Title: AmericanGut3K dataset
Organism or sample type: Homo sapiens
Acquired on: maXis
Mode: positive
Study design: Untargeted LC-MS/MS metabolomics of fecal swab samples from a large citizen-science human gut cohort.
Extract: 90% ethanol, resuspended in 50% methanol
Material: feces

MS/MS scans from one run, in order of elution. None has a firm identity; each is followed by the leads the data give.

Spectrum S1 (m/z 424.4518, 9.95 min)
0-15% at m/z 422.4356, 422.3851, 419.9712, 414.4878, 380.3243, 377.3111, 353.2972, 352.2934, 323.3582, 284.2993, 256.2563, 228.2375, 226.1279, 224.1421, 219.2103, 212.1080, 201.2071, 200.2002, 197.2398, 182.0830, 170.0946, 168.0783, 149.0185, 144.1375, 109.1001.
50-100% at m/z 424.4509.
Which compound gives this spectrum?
Ion formula probably C28H58NO+. A better scan would help confirm this.

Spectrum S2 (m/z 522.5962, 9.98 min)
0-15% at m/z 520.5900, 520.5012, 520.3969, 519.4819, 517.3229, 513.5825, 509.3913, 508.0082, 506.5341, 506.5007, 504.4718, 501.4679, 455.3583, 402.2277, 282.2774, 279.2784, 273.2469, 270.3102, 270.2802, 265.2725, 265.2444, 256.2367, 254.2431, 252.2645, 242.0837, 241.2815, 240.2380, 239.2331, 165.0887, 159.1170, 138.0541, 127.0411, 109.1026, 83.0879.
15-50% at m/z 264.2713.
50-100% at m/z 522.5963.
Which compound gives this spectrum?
Ion formula probably C36H76N+. A better scan would help confirm this.

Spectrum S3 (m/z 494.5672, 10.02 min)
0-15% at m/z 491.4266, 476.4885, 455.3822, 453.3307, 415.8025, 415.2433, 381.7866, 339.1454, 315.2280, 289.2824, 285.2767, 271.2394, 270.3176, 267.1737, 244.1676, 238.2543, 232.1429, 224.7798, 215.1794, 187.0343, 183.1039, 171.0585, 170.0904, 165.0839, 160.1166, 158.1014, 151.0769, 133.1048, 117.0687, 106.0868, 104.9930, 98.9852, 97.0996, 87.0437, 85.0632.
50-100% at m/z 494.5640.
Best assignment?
Ion formula probably C34H72N+. A better scan would help confirm this.

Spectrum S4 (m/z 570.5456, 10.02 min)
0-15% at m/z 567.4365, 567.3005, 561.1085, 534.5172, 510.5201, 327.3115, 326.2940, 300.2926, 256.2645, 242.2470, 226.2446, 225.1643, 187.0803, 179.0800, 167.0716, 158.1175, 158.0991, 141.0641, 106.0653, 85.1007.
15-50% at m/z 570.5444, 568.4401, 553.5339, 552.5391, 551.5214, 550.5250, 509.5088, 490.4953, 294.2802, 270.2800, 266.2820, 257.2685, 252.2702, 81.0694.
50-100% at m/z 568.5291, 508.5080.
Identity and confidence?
Tentatively the lipid Cer 35:0;O3 (C35H71NO4, [M+H]+).

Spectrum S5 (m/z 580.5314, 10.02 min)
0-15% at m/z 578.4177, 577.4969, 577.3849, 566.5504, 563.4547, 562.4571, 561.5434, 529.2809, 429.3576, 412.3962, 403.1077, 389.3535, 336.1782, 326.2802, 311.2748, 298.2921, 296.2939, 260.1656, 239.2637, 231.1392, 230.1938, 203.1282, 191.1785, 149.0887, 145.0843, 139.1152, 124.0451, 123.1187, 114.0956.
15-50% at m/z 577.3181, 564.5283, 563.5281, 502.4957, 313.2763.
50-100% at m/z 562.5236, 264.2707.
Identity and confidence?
The ion is C36H70NO4+. A better scan would help confirm this.

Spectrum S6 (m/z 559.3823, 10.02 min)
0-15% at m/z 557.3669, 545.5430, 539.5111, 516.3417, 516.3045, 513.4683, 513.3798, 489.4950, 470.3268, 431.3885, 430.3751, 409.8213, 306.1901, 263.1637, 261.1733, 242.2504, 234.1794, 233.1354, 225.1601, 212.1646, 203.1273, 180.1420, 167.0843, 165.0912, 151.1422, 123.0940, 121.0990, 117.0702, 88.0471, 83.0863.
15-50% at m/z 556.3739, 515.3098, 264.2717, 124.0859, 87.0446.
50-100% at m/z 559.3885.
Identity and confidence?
By mass alone: 165.0912 C10H13O2+, 117.0702 C9H9+. No confident formula. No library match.

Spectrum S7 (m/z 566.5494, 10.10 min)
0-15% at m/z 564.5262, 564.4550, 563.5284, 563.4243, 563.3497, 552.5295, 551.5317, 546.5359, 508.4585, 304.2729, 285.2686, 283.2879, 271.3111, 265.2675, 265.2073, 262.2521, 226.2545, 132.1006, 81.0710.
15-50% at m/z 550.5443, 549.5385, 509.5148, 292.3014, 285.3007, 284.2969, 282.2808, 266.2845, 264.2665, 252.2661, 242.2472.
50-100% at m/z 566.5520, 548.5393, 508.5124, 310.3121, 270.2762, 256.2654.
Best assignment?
Ion formula probably C36H72NO3+.

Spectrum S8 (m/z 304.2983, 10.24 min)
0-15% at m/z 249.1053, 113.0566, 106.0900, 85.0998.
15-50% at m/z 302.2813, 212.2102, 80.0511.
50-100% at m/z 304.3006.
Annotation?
Ion formula probably C21H38N+. A better scan would help confirm this.

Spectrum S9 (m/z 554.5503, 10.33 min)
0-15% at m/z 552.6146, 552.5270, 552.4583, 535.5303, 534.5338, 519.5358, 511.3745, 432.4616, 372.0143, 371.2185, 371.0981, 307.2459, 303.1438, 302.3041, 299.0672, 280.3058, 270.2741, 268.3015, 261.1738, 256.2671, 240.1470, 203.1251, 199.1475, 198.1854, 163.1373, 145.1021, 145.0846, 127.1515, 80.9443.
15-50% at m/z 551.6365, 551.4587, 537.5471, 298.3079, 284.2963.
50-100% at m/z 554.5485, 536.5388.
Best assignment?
Ion formula probably C35H72NO3+.

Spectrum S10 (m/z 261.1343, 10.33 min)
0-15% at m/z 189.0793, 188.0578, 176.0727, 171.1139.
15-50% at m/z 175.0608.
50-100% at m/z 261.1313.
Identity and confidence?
Tentative formulas, best first: C13H17N4O2+ (51% of fragment height). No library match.

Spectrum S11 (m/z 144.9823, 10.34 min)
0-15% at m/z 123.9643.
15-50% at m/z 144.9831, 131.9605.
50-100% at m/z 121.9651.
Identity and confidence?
Likely inorganic or metal-containing ion.

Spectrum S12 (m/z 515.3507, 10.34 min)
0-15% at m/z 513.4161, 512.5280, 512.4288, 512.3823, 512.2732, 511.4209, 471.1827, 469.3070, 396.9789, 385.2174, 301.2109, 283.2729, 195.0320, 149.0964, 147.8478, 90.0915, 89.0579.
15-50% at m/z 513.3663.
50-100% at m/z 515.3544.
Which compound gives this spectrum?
By mass alone: 149.0964 C10H13O+, 90.0915 C4H12NO+. No confident formula. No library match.

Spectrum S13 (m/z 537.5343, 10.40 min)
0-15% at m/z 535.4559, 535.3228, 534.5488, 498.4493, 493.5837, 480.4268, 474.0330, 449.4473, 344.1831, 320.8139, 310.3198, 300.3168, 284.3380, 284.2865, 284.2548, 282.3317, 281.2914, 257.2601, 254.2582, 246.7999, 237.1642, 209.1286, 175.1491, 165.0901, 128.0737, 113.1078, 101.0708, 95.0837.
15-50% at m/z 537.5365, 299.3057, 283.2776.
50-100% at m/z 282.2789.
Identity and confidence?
Tentatively N-[2-(hexadecanoylamino)ethyl]hexadecanamide, CCCCCCCCCCCCCCCC(=O)NCCNC(=O)CCCCCCCCCCCCCCC or a related isomer (C34H68N2O2, [M+H]+). Class: Fatty Acyls.
Peaks:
  101.0708 C4H9N2O+
  113.1078 C6H13N2+
  165.0901 C10H13O2+
  282.2789 C18H36NO+
  299.3057 C18H39N2O+
  537.5365 C34H69N2O2+ precursor
Possible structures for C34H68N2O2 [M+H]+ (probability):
  N-[2-(hexadecanoylamino)ethyl]hexadecanamide, CCCCCCCCCCCCCCCC(=O)NCCNC(=O)CCCCCCCCCCCCCCC (0.66)
  something else (0.34)

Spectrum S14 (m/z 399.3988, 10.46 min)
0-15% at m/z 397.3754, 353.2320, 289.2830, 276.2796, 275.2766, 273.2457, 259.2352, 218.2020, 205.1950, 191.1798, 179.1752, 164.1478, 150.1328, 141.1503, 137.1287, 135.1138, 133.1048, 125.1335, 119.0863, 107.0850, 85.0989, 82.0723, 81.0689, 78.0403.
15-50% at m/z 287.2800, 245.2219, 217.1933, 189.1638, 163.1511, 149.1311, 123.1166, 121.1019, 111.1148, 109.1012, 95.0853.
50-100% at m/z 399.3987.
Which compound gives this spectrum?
Ion formula probably C29H51+. A better scan would help confirm this.
